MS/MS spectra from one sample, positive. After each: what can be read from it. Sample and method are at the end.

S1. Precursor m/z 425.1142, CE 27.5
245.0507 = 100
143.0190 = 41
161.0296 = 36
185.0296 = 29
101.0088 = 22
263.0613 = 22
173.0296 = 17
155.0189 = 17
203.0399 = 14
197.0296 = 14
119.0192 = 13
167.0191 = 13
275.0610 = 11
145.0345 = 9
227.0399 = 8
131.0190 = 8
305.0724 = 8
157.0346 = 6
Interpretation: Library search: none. No confident formula. Neutral losses: C6H10O5 to 263.0613, C6H12O6 to 245.0507, C12H20O10 to 101.0088.

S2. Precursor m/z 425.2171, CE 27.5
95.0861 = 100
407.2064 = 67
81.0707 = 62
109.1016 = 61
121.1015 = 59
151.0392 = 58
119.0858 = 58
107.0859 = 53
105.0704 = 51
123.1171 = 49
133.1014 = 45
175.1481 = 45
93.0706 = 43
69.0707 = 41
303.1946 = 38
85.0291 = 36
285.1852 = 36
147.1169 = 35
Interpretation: Ion C22H33O8+, likely [M+H]+ of C22H32O8; structure open. Confidence 0.77.
Peak formulas, by exact mass: 407.2064: C22H31O7+ (loss of H2O); 285.1852: C19H25O2+; 175.1481: C13H19+; 151.0392: C8H7O3+; 147.1169: C11H15+; 133.1014: C10H13+; 123.1171: C9H15+; 121.1015: C9H13+; 119.0858: C9H11+; 109.1016: C8H13+; 107.0859: C8H11+; 105.0704: C8H9+; 95.0861: C7H11+; 93.0706: C7H9+; 85.0291: C4H5O2+; 81.0707: C6H9+; 69.0707: C5H9+

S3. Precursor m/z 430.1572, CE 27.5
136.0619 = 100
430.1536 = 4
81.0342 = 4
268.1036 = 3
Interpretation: [M+H]+ of C16H23N5O9; a weak lead is Nc1ncnc2c1ncn2C1OC(CO)C(OC2OC(CO)C(O)C(O)C2O)C1O or something close to it. Likely class: Purine nucleosides. Confidence 0.51.
Peak formulas, by exact mass: 430.1536: C16H24N5O9+ (precursor); 136.0619: C5H6N5+; 81.0342: C5H5O+
Ranked candidates for C16H23N5O9 [M+H]+: Nc1ncnc2c1ncn2C1OC(CO)C(OC2OC(CO)C(O)C(O)C2O)C1O, p=0.24; Nc1ncnc2c1ncn2C1OC(COC2OC(CO)C(O)C(O)C2O)C(O)C1O (in silico), p=0.07; other, p=0.69

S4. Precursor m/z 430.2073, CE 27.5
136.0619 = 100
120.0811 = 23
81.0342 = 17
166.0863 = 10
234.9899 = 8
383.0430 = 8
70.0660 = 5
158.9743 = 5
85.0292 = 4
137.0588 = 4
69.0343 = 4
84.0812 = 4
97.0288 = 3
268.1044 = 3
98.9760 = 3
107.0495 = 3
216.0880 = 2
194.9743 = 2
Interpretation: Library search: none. No confident formula. Low-mass fragments fit 136.0619 C5H6N5+, 120.0811 C8H10N+, 81.0342 C5H5O+.

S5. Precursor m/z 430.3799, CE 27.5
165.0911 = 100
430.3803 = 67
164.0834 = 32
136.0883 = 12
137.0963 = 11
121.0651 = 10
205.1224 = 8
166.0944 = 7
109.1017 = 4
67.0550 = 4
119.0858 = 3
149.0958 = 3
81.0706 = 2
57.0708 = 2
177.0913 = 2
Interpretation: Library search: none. No confident formula. Low-mass fragments fit 137.0963 C9H13O+, 121.0651 C8H9O+.

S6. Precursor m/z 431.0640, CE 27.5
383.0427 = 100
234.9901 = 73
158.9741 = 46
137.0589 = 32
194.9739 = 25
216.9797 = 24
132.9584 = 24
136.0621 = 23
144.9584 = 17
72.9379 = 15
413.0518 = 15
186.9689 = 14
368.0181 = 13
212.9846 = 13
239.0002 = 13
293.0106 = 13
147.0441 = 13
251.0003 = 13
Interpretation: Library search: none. No confident formula. Neutral losses: C6H12O6 to 251.0003. Low-mass fragments fit 136.0621 C5H6N5+.

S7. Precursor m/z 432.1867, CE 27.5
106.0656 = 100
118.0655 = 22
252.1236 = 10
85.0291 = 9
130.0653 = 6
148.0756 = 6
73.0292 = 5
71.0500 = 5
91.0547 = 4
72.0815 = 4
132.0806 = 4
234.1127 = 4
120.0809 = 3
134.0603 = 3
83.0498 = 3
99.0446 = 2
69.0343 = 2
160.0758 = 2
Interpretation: Ion formula probably C19H30NO10+. Confidence 0.51.
Peak formulas, by exact mass: 252.1236: C13H18NO4+; 148.0756: C9H10NO+; 130.0653: C9H8N+; 118.0655: C8H8N+; 106.0656: C7H8N+; 85.0291: C4H5O2+; 73.0292: C3H5O2+; 71.0500: C4H7O+

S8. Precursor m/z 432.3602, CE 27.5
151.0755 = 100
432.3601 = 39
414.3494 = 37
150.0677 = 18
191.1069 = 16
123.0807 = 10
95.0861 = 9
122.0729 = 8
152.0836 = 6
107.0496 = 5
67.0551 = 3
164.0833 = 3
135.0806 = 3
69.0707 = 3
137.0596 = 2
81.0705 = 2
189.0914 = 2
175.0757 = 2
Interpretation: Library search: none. Formula candidates: C24H51NO3P+ (94% of fragment height). Neutral losses: H2O to 414.3494. Low-mass fragments fit 123.0807 C8H11O+, 95.0861 C7H11+.

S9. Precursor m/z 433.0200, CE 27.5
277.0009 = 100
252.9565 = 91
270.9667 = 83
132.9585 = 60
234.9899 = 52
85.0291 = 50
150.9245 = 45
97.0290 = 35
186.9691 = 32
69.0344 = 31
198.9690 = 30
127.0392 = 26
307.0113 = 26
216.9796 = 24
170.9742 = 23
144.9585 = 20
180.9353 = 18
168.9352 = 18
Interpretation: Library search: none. No confident formula. Neutral losses: C6H10O5 to 270.9667, C6H12O6 to 252.9565. Low-mass fragments fit 127.0392 C6H7O3+, 97.0290 C5H5O2+, 85.0291 C4H5O2+.

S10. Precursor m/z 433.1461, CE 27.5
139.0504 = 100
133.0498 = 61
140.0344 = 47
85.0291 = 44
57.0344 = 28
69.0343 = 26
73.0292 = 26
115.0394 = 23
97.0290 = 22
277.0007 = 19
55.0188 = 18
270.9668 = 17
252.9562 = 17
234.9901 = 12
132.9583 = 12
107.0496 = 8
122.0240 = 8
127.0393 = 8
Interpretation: Ion formula probably C17H25N2O11+. Confidence 0.65.
Peak formulas, by exact mass: 140.0344: C6H6NO3+; 139.0504: C6H7N2O2+; 133.0498: C5H9O4+; 127.0393: C6H7O3+; 122.0240: C6H4NO2+; 115.0394: C5H7O3+; 107.0496: C7H7O+; 97.0290: C5H5O2+; 85.0291: C4H5O2+; 73.0292: C3H5O2+; 69.0343: C4H5O+; 57.0344: C3H5O+; 55.0188: C3H3O+

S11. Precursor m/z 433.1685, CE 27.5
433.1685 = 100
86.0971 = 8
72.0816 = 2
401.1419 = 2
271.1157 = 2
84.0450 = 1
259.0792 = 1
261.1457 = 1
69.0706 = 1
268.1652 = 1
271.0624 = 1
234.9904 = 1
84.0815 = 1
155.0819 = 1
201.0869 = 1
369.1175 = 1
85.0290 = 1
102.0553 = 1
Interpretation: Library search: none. No confident formula. Neutral losses: CH4O to 401.1419, C6H10O5 to 271.1157. Low-mass fragments fit 155.0819 C7H11N2O2+, 102.0553 C4H8NO2+, 86.0971 C5H12N+, 85.0290 C4H5O2+, 84.0815 C5H10N+, 84.0450 C4H6NO+.

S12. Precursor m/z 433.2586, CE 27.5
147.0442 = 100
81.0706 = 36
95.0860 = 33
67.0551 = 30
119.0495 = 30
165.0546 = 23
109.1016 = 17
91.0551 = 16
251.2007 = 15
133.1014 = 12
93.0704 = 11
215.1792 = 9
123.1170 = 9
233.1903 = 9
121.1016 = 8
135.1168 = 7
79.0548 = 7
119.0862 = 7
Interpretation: Ion C25H37O6+, likely [M+H]+ of C25H36O6; structure open. Confidence 0.84.
Peak formulas, by exact mass: 251.2007: C16H27O2+; 233.1903: C16H25O+; 215.1792: C16H23+; 165.0546: C9H9O3+; 147.0442: C9H7O2+; 135.1168: C10H15+; 133.1014: C10H13+; 123.1170: C9H15+; 121.1016: C9H13+; 119.0862: C9H11+; 119.0495: C8H7O+; 109.1016: C8H13+; 95.0860: C7H11+; 93.0704: C7H9+; 91.0551: C7H7+; 81.0706: C6H9+; 79.0548: C6H7+; 67.0551: C5H7+

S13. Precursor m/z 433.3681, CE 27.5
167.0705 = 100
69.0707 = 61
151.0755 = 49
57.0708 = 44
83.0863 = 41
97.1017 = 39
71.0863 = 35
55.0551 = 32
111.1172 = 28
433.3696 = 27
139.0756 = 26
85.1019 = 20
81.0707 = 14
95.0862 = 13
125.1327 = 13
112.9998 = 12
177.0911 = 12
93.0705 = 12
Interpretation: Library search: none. No confident formula. Low-mass fragments fit 125.1327 C9H17+, 111.1172 C8H15+, 97.1017 C7H13+, 95.0862 C7H11+, 93.0705 C7H9+, 83.0863 C6H11+.

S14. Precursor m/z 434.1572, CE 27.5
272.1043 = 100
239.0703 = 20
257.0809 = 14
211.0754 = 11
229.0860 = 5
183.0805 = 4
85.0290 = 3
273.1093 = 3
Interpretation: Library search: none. Formula candidates: C21H28N3O3S2+ (100% of fragment height); C23H25NNaO6+ (95% of fragment height). Top candidate: [M+H]+ of C21H27N3O3S2. Under C21H28N3O3S2+: assigned ions: 272.1043 C14H14N3O3+, 239.0703 C15H11O3+, 229.0860 C14H13O3+, 211.0754 C14H11O2+.

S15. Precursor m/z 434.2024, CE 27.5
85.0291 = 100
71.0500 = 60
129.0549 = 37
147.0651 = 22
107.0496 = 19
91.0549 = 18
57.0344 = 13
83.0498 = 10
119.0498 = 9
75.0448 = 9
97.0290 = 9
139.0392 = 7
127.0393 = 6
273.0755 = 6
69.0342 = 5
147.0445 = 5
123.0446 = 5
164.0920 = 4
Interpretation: [M+NH4]+ of C19H28O10; a weak lead is CC1OC(OC2C(OCc3ccccc3)OC(CO)C(O)C2O)C(O)C(O)C1O or something close to it. Likely class: Organooxygen compounds. Confidence 0.52.
Peak formulas, by exact mass: 164.0920: C6H14NO4+; 147.0651: C6H11O4+; 147.0445: C9H7O2+; 139.0392: C7H7O3+; 129.0549: C6H9O3+; 127.0393: C6H7O3+; 123.0446: C7H7O2+; 119.0498: C8H7O+; 107.0496: C7H7O+; 97.0290: C5H5O2+; 91.0549: C7H7+; 85.0291: C4H5O2+; 83.0498: C5H7O+; 75.0448: C3H7O2+; 71.0500: C4H7O+; 69.0342: C4H5O+; 57.0344: C3H5O+
Ranked candidates for C19H28O10 [M+NH4]+: hydrangeifolin I, CC1OC(OCC2OC(OCc3ccccc3)C(O)C(O)C2O)C(O)C(O)C1O, p=0.15; CC1OC(OC2C(OCc3ccccc3)OC(CO)C(O)C2O)C(O)C(O)C1O, p=0.12; other, p=0.73

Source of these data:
Study organism: Arundina graminifolia
Mass spectrometer: Q Exactive
Title: Reference metabolome of Arundina graminifolia, several tissues, redundant spectra removed
